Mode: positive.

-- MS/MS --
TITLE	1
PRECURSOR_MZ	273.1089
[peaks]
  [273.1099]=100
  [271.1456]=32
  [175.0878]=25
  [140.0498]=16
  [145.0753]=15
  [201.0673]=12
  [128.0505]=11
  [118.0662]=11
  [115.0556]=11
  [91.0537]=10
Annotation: Ion formula C14H18NaO4+; adduct and structure open. Another ion of the same compound would help confirm this. tR 7.1 min.

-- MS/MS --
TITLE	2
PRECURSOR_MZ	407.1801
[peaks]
  [321.1083]=100 C15H17N2O6+ loss of C5H10O
  [375.1552]=42 C19H23N2O6+ loss of CH4O
  [195.0769]=25 C9H11N2O3+
  [148.0396]=20 C8H6NO2+
  [249.1233]=20 C13H17N2O3+
  [127.0394]=17 C6H7O3+
  [322.1118]=13
  [150.0554]=11 C8H8NO2+
  [167.0815]=10 C8H11N2O2+
  [96.0450]=10 C5H6NO+
Annotation: Best ion formula, uncertain: C20H27N2O7+. tR 7.3 min.

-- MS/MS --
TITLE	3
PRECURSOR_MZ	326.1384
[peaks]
  [212.1079]=100 C14H14NO+
  [324.1587]=66
  [95.0494]=47 C6H7O+
  [76.0762]=38 C3H10NO+
  [230.1183]=29 C14H16NO2+ loss of C5H4O2
  [228.1031]=24 C14H14NO2+ loss of C5H6O2
  [174.0917]=20 C11H12NO+
  [274.1059]=19 C15H16NO4+ loss of C4H4
  [158.0973]=18 C11H12N+
  [106.0663]=18
Annotation: Best ion formula, uncertain: C19H20NO4+. tR 7.2 min.

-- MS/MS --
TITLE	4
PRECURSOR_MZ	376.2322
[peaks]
  [121.0648]=100 C8H9O+
  [165.0912]=63 C10H13O2+
  [89.0597]=52 C4H9O2+
  [133.0861]=47 C6H13O3+
  [93.0700]=26 C7H9+
  [91.0544]=19 C7H7+
  [359.2069]=18 C18H31O7+ loss of NH3
  [209.1174]=16
  [103.0540]=13 C8H7+
  [326.1390]=11
Annotation: [M+NH4]+ of C18H30O7, probably OCCOCCOCCOCCOCCOCCOc1ccccc1. Likely class: Phenol ethers. tR 7.2 min.
Chance of each structure for C18H30O7 [M+NH4]+: OCCOCCOCCOCCOCCOCCOc1ccccc1 (0.76); not listed (0.24)

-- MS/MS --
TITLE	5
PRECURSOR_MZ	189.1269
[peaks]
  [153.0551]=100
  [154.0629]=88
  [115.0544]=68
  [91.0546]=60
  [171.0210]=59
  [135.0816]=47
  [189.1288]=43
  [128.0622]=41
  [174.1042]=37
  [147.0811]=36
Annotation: Best ion formula, uncertain: C13H17O+. tR 7.1 min.

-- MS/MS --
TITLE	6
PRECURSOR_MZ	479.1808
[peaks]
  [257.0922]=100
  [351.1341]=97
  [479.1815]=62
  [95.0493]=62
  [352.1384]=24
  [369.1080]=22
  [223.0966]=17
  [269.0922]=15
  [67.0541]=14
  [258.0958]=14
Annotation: Low-mass fragments fit 67.0541 C5H7+. Formula candidates: C26H27N2O7+ 0.36. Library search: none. tR 7.2 min.

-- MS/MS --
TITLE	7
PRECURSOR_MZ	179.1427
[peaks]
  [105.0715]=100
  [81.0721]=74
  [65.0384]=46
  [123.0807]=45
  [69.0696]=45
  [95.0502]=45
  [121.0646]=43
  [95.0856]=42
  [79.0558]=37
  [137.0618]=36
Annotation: Ion formula C12H19O+; adduct and structure open. Some main peaks are unassigned, so the spectrum may be mixed. tR 7.4 min.

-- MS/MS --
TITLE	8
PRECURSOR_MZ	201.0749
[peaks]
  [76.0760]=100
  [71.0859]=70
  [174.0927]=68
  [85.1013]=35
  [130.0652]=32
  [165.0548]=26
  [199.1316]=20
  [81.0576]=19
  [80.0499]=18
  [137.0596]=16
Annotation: Best ion formula, uncertain: C9H13O5+. Some main peaks are unassigned, so the spectrum may be mixed. tR 7.0 min.

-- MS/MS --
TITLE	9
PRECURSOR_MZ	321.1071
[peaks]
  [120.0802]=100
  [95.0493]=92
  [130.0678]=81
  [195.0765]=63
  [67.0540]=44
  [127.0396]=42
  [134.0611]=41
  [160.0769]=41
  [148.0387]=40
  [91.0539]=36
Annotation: Low-mass fragments fit 127.0396 C6H7O3+, 120.0802 C8H10N+, 91.0539 C7H7+, 67.0540 C5H7+. Often a marker: 120.0802 (phenylalanine immonium), 91.0539 (benzyl or tropylium); isomers are possible. Formula: undetermined. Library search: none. tR 7.3 min.

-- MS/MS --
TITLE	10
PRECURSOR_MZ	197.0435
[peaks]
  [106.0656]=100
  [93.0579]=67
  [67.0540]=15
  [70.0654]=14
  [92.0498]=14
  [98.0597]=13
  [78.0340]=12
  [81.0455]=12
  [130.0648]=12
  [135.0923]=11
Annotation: Low-mass fragments fit 130.0648 C9H8N+, 92.0498 C6H6N+, 81.0455 C4H5N2+, 78.0340 C5H4N+, 67.0540 C5H7+. Formula: undetermined. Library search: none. tR 6.9 min.

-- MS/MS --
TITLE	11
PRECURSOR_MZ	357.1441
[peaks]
  [303.0977]=100 C15H15N2O5+ loss of C4H6
  [258.0764]=36 C14H12NO4+ loss of C5H9NO
  [206.0819]=18 C11H12NO3+
  [304.1010]=13
  [357.1438]=13 C19H21N2O5+ (precursor)
  [230.0818]=9 C13H12NO3+
  [243.1012]=7 C15H15O3+
  [216.0666]=7 C12H10NO3+
  [95.0500]=6 C6H7O+
  [232.0965]=5 C13H14NO3+
Annotation: Best ion formula, uncertain: C19H21N2O5+. tR 6.9 min.

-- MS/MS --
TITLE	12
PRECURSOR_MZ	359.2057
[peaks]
  [121.0651]=100 C8H9O+
  [303.0974]=40
  [89.0600]=34 C4H9O2+
  [165.0912]=26 C10H13O2+
  [95.0494]=23 C6H7O+
  [91.0544]=19 C7H7+
  [133.0860]=19 C6H13O3+
  [93.0702]=18 C7H9+
  [258.0768]=18
  [103.0543]=13 C8H7+
Annotation: Tentatively OCCOCCOCCOCCOCCOCCOc1ccccc1 or a related isomer (C18H30O7, [M+H]+). Likely class: Phenol ethers. tR 7.2 min.
Chance of each structure for C18H30O7 [M+H]+: OCCOCCOCCOCCOCCOCCOc1ccccc1 (0.42); not listed (0.58)

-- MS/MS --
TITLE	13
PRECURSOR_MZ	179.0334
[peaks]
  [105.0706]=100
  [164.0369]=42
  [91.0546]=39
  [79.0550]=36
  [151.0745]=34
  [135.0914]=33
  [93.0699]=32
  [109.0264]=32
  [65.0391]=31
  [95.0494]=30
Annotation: Best ion formula, uncertain: C9H7O4+. Some main peaks are unassigned, so the spectrum may be mixed. tR 6.9 min.

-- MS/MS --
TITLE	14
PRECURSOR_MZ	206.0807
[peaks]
  [174.0551]=100 C10H8NO2+ loss of CH4O
  [132.0446]=40 C8H6NO+ loss of C3H6O2
  [146.0605]=32 C9H8NO+ loss of C2H4O2
  [104.0495]=20 C7H6N+
  [175.0587]=10
  [133.0505]=9
  [117.0576]=8
  [91.0545]=7 C7H7+
  [77.0389]=6 C6H5+
  [93.0337]=5 C6H5O+
Annotation: Tentatively methyl 3-(1,3-benzoxazol-2-yl)propanoate, COC(=O)CCc1nc2ccccc2o1 (C11H11NO3, [M+H]+). tR 7.4 min.
Chance of each structure for C11H11NO3 [M+H]+: methyl 3-(1,3-benzoxazol-2-yl)propanoate, COC(=O)CCc1nc2ccccc2o1 (0.63); 2-(1H-indol-3-yl)-2-methoxyacetic acid, COC(C(=O)O)c1c[nH]c2ccccc12 (0.04); COC(=O)CC1Cc2cccnc2C1=O (0.04); not listed (0.29)

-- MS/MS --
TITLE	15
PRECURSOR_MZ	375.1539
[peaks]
  [195.0762]=100 C9H11N2O3+
  [121.0645]=87 C8H9O+
  [321.1086]=71 C15H17N2O6+ loss of C4H6
  [127.0393]=68 C6H7O3+
  [148.0395]=54 C8H6NO2+
  [122.0607]=45 C7H8NO+
  [165.0911]=44 C10H13O2+
  [95.0491]=40 C6H7O+
  [150.0548]=39 C8H8NO2+
  [133.0856]=36 C6H13O3+
Annotation: Likely formula C19H22N2O6 ([M+H]+, ion C19H23N2O6+). tR 7.3 min.

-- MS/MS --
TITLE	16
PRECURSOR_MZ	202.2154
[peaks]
  [202.2168]=100 C12H28NO+ (precursor)
  [76.0756]=80 C3H10NO+
  [85.1013]=60 C6H13+
  [71.0859]=60 C5H11+
  [176.1080]=33
  [91.0545]=13
  [115.0539]=12
  [134.0615]=12
  [89.0388]=11
  [83.0855]=10 C6H11+
Annotation: Likely formula C12H27NO ([M+H]+, ion C12H28NO+). This scan alone may not settle the call. tR 6.9 min.

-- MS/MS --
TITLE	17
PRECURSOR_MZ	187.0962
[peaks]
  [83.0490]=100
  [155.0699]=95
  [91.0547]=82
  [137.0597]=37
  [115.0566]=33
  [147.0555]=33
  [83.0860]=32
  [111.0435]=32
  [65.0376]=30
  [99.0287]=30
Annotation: Best ion formula, uncertain: C9H15O4+. Some main peaks are unassigned, so the spectrum may be mixed. tR 7.4 min.

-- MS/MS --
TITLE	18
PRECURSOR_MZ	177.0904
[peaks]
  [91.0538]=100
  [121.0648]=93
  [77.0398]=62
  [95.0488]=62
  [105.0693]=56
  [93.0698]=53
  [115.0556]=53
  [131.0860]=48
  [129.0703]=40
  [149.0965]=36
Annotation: Losses from the precursor: CO to 149.0965, CH2O2 to 131.0860. Low-mass fragments fit 149.0965 C10H13O+, 131.0860 C10H11+, 129.0703 C10H9+, 105.0693 C8H9+, 93.0698 C7H9+, 91.0538 C7H7+. Often a marker: 91.0538 (benzyl or tropylium); isomers are possible. Formula: undetermined. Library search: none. tR 7.1 min.

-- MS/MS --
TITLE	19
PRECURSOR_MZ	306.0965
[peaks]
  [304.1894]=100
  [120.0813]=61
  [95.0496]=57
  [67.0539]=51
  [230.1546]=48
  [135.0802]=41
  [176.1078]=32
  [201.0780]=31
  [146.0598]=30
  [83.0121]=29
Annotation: Low-mass fragments fit 120.0813 C8H10N+, 95.0496 C6H7O+, 83.0121 C4H3O2+, 67.0539 C5H7+. Often a marker: 120.0813 (phenylalanine immonium); isomers are possible. Formula: undetermined. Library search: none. tR 7.3 min.

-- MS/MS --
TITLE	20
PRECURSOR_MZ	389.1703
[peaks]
  [258.0762]=100 C14H12NO4+
  [344.1497]=27 C19H22NO5+ loss of CH3NO
  [270.1128]=26 C16H16NO3+
  [336.1081]=23
  [230.0815]=22 C13H12NO3+
  [318.0975]=14 C16H16NO6+ loss of C4H9N
  [312.1233]=14 C18H18NO4+ loss of C2H7NO2
  [216.0659]=11 C12H10NO3+
  [218.0815]=11 C12H12NO3+
  [242.0813]=10 C14H12NO3+
Annotation: Best ion formula, uncertain: C20H25N2O6+. tR 7.4 min.

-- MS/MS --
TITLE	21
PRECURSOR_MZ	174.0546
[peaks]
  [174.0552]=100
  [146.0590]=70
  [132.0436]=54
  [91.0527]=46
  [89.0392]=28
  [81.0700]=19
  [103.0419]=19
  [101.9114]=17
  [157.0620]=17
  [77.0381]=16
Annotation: Ion formula C10H8NO2+; adduct and structure open. Possibly formed in the source. tR 7.4 min.

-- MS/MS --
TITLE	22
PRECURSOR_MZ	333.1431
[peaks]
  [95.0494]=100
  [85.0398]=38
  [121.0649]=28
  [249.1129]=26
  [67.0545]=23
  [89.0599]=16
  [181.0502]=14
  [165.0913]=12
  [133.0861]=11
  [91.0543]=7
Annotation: Formula candidates: C17H21N2O5+ 0.65. Top candidate: [M+H]+ of C17H20N2O5. Under C17H21N2O5+: assigned ions: 249.1129 C14H17O4+, 181.0502 C9H9O4+, 165.0913 C10H13O2+, 121.0649 C8H9O+, 95.0494 C6H7O+, 91.0543 C7H7+, 85.0398 C3H5N2O+, 67.0545 C5H7+. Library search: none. tR 7.0 min.

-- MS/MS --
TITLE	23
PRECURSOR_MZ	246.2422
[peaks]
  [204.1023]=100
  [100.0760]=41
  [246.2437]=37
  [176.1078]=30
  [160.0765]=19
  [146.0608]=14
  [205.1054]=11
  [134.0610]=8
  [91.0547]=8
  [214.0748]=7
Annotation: Best ion formula, uncertain: C14H32NO2+. This scan alone may not settle the call. Some main peaks are unassigned, so the spectrum may be mixed. tR 7.0 min.

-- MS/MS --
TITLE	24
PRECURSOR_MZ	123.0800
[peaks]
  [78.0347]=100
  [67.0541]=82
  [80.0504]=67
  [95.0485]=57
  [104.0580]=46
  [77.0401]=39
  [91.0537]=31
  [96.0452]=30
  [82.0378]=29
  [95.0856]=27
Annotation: Best ion formula, uncertain: C8H11O+. tR 7.2 min.

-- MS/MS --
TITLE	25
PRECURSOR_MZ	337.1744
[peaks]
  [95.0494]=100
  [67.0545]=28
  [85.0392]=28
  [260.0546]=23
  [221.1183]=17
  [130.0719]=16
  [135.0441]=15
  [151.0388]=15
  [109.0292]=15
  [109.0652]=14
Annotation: Formula candidates: C17H25N2O5+ 0.82. Top candidate: [M+H]+ of C17H24N2O5. Under C17H25N2O5+: assigned ions: 221.1183 C13H17O3+, 151.0388 C8H7O3+, 135.0441 C8H7O2+, 109.0652 C7H9O+, 109.0292 C6H5O2+, 95.0494 C6H7O+, 85.0392 C3H5N2O+, 67.0545 C5H7+. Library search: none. tR 6.9 min.

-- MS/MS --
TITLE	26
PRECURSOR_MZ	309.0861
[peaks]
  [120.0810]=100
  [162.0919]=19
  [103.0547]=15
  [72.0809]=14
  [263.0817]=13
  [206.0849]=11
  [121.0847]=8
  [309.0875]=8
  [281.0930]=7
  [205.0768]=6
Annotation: Best ion formula, uncertain: C17H13N2O4+. tR 7.0 min.

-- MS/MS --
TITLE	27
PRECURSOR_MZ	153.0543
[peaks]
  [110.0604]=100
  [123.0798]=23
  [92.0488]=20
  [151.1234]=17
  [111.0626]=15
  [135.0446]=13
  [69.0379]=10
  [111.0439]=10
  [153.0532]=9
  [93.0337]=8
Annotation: Likely formula C8H8O3 ([M+H]+, ion C8H9O3+). Some main peaks are unassigned, so the spectrum may be mixed. tR 6.9 min.

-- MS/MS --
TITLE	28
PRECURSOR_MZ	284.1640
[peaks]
  [284.1647]=100 C18H22NO2+ (precursor)
  [186.0917]=43 C12H12NO+ loss of C6H10O
  [95.0492]=32 C6H7O+
  [179.0346]=22
  [158.0970]=19 C11H12N+
  [211.0968]=10
  [153.0555]=9
  [91.0551]=9 C7H7+
  [83.0129]=9 C4H3O2+
  [168.0812]=9 C12H10N+
Annotation: Likely formula C18H21NO2 ([M+H]+, ion C18H22NO2+). tR 7.0 min.

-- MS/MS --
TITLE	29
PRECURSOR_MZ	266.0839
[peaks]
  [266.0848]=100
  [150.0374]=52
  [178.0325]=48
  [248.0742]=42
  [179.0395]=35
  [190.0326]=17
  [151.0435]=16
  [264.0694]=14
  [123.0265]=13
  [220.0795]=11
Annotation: Losses from the precursor: H2O to 248.0742, CH2O2 to 220.0795. Formula candidates: C13H16NO3S+ 0.67. Top candidate: [M+H]+ of C13H15NO3S. Under C13H16NO3S+: fragments: 248.0742 C13H14NO2S+, 220.0795 C12H14NOS+, 190.0326 C10H8NOS+, 178.0325 C9H8NOS+, 150.0374 C8H8NS+, 123.0265 C7H7S+. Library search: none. tR 7.0 min.

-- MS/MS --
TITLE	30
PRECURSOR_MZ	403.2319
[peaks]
  [191.0705]=100 C11H11O3+
  [121.0651]=91 C8H9O+
  [89.0600]=54 C4H9O2+
  [69.0700]=43 C5H9+
  [165.0911]=31 C10H13O2+
  [133.0862]=28 C6H13O3+
  [93.0699]=27 C7H9+
  [91.0543]=23 C7H7+
  [95.0491]=21 C6H7O+
  [147.0803]=18 C10H11O+
Annotation: Best ion formula, uncertain: C20H35O8+. tR 7.4 min.
Chance of each structure for C20H34O8 [M+H]+: OCCOCCOCCOCCOCCOCCOCCOc1ccccc1 (0.20); not listed (0.80)

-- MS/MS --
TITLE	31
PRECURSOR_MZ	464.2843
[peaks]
  [121.0648]=100 C8H9O+
  [447.2588]=64 C22H39O9+ loss of NH3
  [133.0861]=49 C6H13O3+
  [165.0912]=47 C10H13O2+
  [89.0598]=39 C4H9O2+
  [93.0699]=30 C7H9+
  [177.1124]=23 C8H17O4+
  [209.1174]=21 C12H17O3+
  [448.2627]=13
  [91.0545]=13 C7H7+
Annotation: Tentatively OCCOCCOCCOCCOCCOCCOCCOCCOc1ccccc1 (C22H38O9, [M+NH4]+). Likely class: Phenol ethers. tR 7.4 min.
Chance of each structure for C22H38O9 [M+NH4]+: OCCOCCOCCOCCOCCOCCOCCOCCOc1ccccc1 (0.66); not listed (0.34)

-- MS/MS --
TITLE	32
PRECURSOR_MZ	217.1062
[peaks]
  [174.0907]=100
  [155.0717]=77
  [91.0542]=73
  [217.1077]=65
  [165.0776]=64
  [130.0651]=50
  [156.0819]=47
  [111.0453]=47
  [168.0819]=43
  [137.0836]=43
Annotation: Low-mass fragments fit 91.0542 C7H7+. Often a marker: 91.0542 (benzyl or tropylium); isomers are possible. Formula: undetermined. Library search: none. tR 7.4 min.

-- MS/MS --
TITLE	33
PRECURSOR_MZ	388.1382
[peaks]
  [258.0760]=100 C14H12NO4+
  [388.1391]=58 C20H22NO7+ (precursor)
  [336.1083]=51 C16H18NO7+ loss of C4H4
  [230.0814]=29 C13H12NO3+
  [310.1083]=28 C18H16NO4+ loss of C2H6O3
  [242.0820]=27 C14H12NO3+
  [193.0859]=21 C11H13O3+
  [243.0998]=20
  [216.0658]=16 C12H10NO3+
  [304.0813]=16 C15H14NO6+ loss of C5H8O
Annotation: Best ion formula, uncertain: C20H22NO7+. tR 7.3 min.

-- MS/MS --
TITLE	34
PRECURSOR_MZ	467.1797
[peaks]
  [258.0762]=100 C14H12NO4+
  [358.1288]=68 C19H20NO6+
  [330.1339]=38 C18H20NO5+
  [304.0821]=36 C15H14NO6+
  [218.0815]=26 C12H12NO3+
  [270.1123]=23 C16H16NO3+
  [467.1818]=16 C25H27N2O7+ (precursor)
  [230.0813]=13 C13H12NO3+
  [359.1317]=13
  [121.0647]=13 C8H9O+
Annotation: Likely formula C25H26N2O7 ([M+H]+, ion C25H27N2O7+). tR 7.4 min.

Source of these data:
Species: Penicillium chrysogenum
Instrument: impact II
Preparation in this study: Fungal extracts analyzed on a Bruker Impact II QTOF mass spectrometer.
Material: fungal extract
Dataset: Set of Amazonian fungal strains part 3
